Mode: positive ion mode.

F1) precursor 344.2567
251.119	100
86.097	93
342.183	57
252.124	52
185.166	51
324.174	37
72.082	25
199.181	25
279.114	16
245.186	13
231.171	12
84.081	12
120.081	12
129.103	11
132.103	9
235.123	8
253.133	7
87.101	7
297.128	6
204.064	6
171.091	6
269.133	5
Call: Ion formula probably C17H34N3O4+. A better scan would help confirm this. tR 3.2 min.

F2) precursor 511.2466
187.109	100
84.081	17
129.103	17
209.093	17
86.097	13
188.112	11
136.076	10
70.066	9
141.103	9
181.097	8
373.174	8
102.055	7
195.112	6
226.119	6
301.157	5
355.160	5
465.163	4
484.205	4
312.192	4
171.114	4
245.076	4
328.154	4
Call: By mass alone: 102.055 C4H8NO2+, 86.097 C5H12N+, 84.081 C5H10N+, 70.066 C4H8N+. tR 2.8 min.

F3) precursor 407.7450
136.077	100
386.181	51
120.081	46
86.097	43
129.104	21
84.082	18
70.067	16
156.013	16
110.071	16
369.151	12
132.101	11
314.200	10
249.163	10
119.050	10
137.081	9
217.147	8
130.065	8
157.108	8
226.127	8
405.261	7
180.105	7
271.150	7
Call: By mass alone: 86.097 C5H12N+, 84.082 C5H10N+. tR 3.4 min.

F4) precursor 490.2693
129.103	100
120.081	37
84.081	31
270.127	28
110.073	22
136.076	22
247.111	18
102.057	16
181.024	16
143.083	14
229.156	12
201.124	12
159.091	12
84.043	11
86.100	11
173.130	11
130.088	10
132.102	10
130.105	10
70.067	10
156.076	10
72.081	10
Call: By mass alone: 130.088 C6H12NO2+, 120.081 C8H10N+, 84.081 C5H10N+, 72.081 C4H10N+, 70.067 C4H8N+. tR 3.1 min.

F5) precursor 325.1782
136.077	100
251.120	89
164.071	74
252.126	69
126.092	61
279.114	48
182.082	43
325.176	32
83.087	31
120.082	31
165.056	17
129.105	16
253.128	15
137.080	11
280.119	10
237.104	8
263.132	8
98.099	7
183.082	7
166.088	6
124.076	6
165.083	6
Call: By mass alone: 120.082 C8H10N+, 83.087 C6H11+. Formula candidates: C16H25N2O5+ (80% of fragment height). tR 3.2 min.

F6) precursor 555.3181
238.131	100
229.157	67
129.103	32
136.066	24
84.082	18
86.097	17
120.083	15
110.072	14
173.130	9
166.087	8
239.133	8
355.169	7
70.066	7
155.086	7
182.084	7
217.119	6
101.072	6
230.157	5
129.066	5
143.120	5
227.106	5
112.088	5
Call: By mass alone: 143.120 C7H15N2O+, 101.072 C4H9N2O+, 86.097 C5H12N+, 84.082 C5H10N+, 70.066 C4H8N+. tR 3.5 min.

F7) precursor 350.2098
120.082	100	C8H10N+
157.135	67	C8H17N2O+
86.097	57	C5H12N+
84.081	21	C5H10N+
166.088	20	C9H12NO2+
168.102	13	C9H14NO2+
121.083	10
103.057	9
191.120	8	C11H15N2O+
180.104	6	C10H14NO2+
129.105	6
110.072	6	C5H8N3+
132.101	6
203.146	6
185.132	6	C14H17+
219.119	5	C17H15+
150.094	5
348.195	5
Call: [M+H]+ of C18H27N3O4; a weak lead is Ala-Phe-Ile, CCC(C)C(NC(=O)C(Cc1ccccc1)NC(=O)C(C)N)C(=O)O or something close to it. Estimated probability 0.51. tR 3.3 min.
Possible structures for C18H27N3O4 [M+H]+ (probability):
  Ala-Phe-Leu, CC(C)CC(NC(=O)C(Cc1ccccc1)NC(=O)C(C)N)C(=O)O, p=0.16
  Ala-Phe-Ile, CCC(C)C(NC(=O)C(Cc1ccccc1)NC(=O)C(C)N)C(=O)O, p=0.12
  none of these, p=0.72

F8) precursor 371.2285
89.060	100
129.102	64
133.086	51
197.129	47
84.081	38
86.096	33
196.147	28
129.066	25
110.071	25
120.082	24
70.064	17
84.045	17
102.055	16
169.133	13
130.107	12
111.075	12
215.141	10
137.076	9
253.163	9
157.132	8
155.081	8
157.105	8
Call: By mass alone: 120.082 C8H10N+, 102.055 C4H8NO2+, 89.060 C4H9O2+, 86.096 C5H12N+, 84.081 C5H10N+, 84.045 C4H6NO+, 70.064 C4H8N+. tR 2.8 min.

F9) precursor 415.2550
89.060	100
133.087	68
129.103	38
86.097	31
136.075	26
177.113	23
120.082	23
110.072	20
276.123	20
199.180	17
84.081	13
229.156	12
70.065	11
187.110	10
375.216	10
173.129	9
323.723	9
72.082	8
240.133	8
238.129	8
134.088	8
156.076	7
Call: By mass alone: 120.082 C8H10N+, 89.060 C4H9O2+, 86.097 C5H12N+, 84.081 C5H10N+, 72.082 C4H10N+, 70.065 C4H8N+. tR 3.0 min.

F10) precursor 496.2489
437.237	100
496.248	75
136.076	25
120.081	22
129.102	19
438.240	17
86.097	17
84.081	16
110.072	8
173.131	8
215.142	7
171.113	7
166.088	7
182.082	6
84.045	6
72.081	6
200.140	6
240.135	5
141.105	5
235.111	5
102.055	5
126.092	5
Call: Ion formula probably C27H34N3O6+. A better scan would help confirm this. tR 3.1 min.

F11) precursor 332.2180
173.129	100	C8H17N2O2+
86.098	49	C5H12N+
128.108	17	C7H14NO+
120.081	11	C8H10N+
174.132	11
129.103	10	C6H13N2O+
132.103	6	C6H14NO2+
84.082	6	C5H10N+
87.100	6
136.074	5
153.104	4
60.048	3
110.071	3
245.185	3
149.057	3
201.127	3
87.056	3
113.072	3
112.115	2
141.105	2
251.149	2
70.028	2
Call: [M+H]+ of C15H29N3O5; a weak lead is Ser-Ile-Leu, CCC(C)C(NC(=O)C(N)CO)C(=O)NC(CC(C)C)C(=O)O or something close to it. Estimated probability 0.51. tR 2.9 min.
Possible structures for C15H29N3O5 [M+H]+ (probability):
  Ser-Ile-Ile, CCC(C)C(NC(=O)C(NC(=O)C(N)CO)C(C)CC)C(=O)O, p=0.16
  Ser-Ile-Leu, CCC(C)C(NC(=O)C(N)CO)C(=O)NC(CC(C)C)C(=O)O, p=0.10
  Ser-Leu-Leu, CC(C)CC(NC(=O)C(CC(C)C)NC(=O)C(N)CO)C(=O)O, p=0.04
  Ser-Leu-Ile, CCC(C)C(NC(=O)C(CC(C)C)NC(=O)C(N)CO)C(=O)O, p=0.04
  none of these, p=0.66

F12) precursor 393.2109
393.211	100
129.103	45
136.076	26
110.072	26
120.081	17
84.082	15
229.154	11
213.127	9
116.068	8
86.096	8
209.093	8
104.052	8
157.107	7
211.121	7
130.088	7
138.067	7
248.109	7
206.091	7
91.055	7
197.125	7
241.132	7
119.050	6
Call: By mass alone: 130.088 C6H12NO2+, 120.081 C8H10N+, 91.055 C7H7+, 86.096 C5H12N+, 84.082 C5H10N+. tR 2.9 min.

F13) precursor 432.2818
133.086	100	C6H13O3+
89.060	93	C4H9O2+
177.113	34	C8H17O4+
415.253	12	C18H39O10+ loss of NH3
134.089	9
87.045	7	C4H7O2+
129.102	6
84.081	5
90.064	5
221.138	5	C10H21O5+
86.097	4
136.077	4
131.071	3
120.083	3
175.098	3
371.234	3
178.116	2
110.072	2
Call: Likely Nonaethylene glycol, OCCOCCOCCOCCOCCOCCOCCOCCOCCO (C18H38O10, [M+NH4]+). Estimated probability 0.86. tR 3.0 min.
Possible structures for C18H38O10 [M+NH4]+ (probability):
  Nonaethylene glycol, OCCOCCOCCOCCOCCOCCOCCOCCOCCO, p=0.86
  none of these, p=0.14

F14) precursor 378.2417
120.082	100	C8H10N+
86.098	17	C5H12N+
121.083	13
185.167	11	C10H21N2O+
279.173	9	C15H23N2O3+ loss of C5H9NO
219.151	7	C13H19N2O+
72.083	7
166.087	6	C9H12NO2+
129.100	6
172.116	6
104.053	5
233.167	5	C14H21N2O+
84.081	4	C5H10N+
103.055	4	C8H7+
110.071	4
136.076	4
217.136	3
135.119	3
220.030	3
234.165	3
148.077	3
91.057	3
Call: [M+H]+ of C20H31N3O4; a weak lead is Val-Ile-Phe, CCC(C)C(NC(=O)C(N)C(C)C)C(=O)NC(Cc1ccccc1)C(=O)O or something close to it. Likely class: Polypeptides. Estimated probability 0.52. tR 3.4 min.
Possible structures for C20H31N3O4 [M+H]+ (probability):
  Val-Leu-Phe, CC(C)CC(NC(=O)C(N)C(C)C)C(=O)NC(Cc1ccccc1)C(=O)O, p=0.19
  Val-Ile-Phe, CCC(C)C(NC(=O)C(N)C(C)C)C(=O)NC(Cc1ccccc1)C(=O)O, p=0.08
  none of these, p=0.73

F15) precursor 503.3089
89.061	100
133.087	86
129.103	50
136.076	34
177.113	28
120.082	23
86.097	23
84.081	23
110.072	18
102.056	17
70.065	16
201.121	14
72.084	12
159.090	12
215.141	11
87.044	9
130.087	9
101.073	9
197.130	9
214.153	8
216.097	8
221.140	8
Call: By mass alone: 120.082 C8H10N+, 102.056 C4H8NO2+, 89.061 C4H9O2+, 87.044 C4H7O2+, 86.097 C5H12N+, 84.081 C5H10N+, 70.065 C4H8N+. tR 3.2 min.

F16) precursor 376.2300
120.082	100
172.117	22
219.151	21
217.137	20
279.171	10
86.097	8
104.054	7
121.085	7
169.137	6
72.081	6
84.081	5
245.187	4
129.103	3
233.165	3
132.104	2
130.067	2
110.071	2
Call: By mass alone: 120.082 C8H10N+, 86.097 C5H12N+, 72.081 C4H10N+. tR 3.4 min.

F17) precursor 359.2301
200.140	100	C9H18N3O2+
155.119	83	C8H15N2O+
86.097	71	C5H12N+
183.115	69	C9H15N2O2+
141.103	61	C7H13N2O+
129.103	44	C6H13N2O+
166.087	31	C9H12NO2+
201.122	30
110.072	23	C5H8N3+
136.076	21	C8H10NO+
132.102	21	C6H14NO2+
84.082	20	C5H10N+
172.117	17
138.092	16	C8H12NO+
238.129	13
98.024	12	C4H4NO2+
130.067	11
188.072	11	C11H10NO2+
120.082	10	C8H10N+
159.092	10	C10H11N2+
87.102	10
228.135	9	C10H18N3O3+
Call: [M+H]+ of C16H30N4O5; a weak lead is Asn-Ile-Leu, CCC(C)C(NC(=O)C(N)CC(N)=O)C(=O)NC(CC(C)C)C(=O)O or something close to it. Likely class: Polypeptides. Estimated probability 0.52. tR 2.9 min.

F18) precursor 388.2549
89.060	100	C4H9O2+
133.087	73	C6H13O3+
177.112	24	C8H17O4+
173.129	20
129.102	16
86.096	9
84.082	8
90.063	8
371.228	7	C16H35O9+ loss of NH3
120.080	6
87.044	5	C4H7O2+
110.071	4
174.132	4
136.076	4
187.108	4
134.089	4
178.117	3
112.087	3
221.136	3
283.173	3
130.086	3
127.086	2
Call: Likely Octaethylene glycol, OCCOCCOCCOCCOCCOCCOCCOCCO (C16H34O9, [M+NH4]+). A better scan would help confirm this. Estimated probability 0.82. tR 2.8 min.
Possible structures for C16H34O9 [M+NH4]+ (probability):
  Octaethylene glycol, OCCOCCOCCOCCOCCOCCOCCOCCO, p=0.82
  none of these, p=0.18

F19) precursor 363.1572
152.072	100	C8H10NO2+
194.083	69	C10H12NO3+
136.074	16
86.097	13	C5H12N+
120.082	12	C8H10N+
129.104	12	C6H13N2O+
166.088	9	C9H12NO2+
195.087	9
84.082	8	C5H10N+
303.133	8	C16H19N2O4+ loss of C2H4O2
257.130	7	C15H17N2O2+
122.099	7
275.134	6
96.082	6	C6H10N+
110.070	6
153.075	6
235.126	5	C16H15N2+
112.086	5
182.075	5
70.065	4	C4H8N+
118.075	4
138.087	4
Call: C18H23N2O6+; most likely C18H22N2O6 as [M+H]+. No structure assigned. Estimated probability 0.74. tR 3.2 min.

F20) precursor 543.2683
279.135	100	C14H19N2O4+
110.072	48	C5H8N3+
439.158	26	C21H27O10+
129.103	22	C6H13N2O+
280.138	18
136.076	17	C8H10NO+
70.066	17	C4H8N+
336.203	17	C15H30NO7+
510.197	15
195.089	14
86.096	13	C5H12N+
84.081	10	C5H10N+
324.135	10
482.204	10	C23H32NO10+ loss of CH7N3
182.083	8	C9H12NO3+
201.125	8	C9H17N2O3+
522.269	7
120.080	7
343.193	6	C21H27O4+
159.114	6	C7H15N2O2+
237.135	5
101.071	5	C4H9N2O+
Call: Ion formula probably C24H39N4O10+. Another ion of the same compound would help confirm this. Estimated probability 0.82. tR 2.9 min.

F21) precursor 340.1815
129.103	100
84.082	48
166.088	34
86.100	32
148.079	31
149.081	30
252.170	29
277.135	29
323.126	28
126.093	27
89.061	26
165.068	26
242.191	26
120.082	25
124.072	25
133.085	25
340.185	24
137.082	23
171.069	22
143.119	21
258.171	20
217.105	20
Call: Ion formula probably C14H30NO6S+. A better scan would help confirm this. tR 3.5 min.

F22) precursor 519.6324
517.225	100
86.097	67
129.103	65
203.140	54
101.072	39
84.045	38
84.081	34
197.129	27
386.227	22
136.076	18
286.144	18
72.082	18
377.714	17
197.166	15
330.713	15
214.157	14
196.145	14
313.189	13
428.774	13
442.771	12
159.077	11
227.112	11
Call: By mass alone: 101.072 C4H9N2O+, 86.097 C5H12N+, 84.081 C5H10N+, 84.045 C4H6NO+, 72.082 C4H10N+. tR 3.1 min.

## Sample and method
Sample origin: Homo sapiens
Mass spectrometer: maXis
Preparation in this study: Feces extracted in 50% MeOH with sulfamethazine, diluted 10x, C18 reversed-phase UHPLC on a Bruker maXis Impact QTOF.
Sample: clinical group: HIV infection with opioid and methamphetamine addiction; extract: 50% methanol; treatment: with buffer; material: feces; method: C18 RP-UHPLC, Bruker maXis Impact
Title: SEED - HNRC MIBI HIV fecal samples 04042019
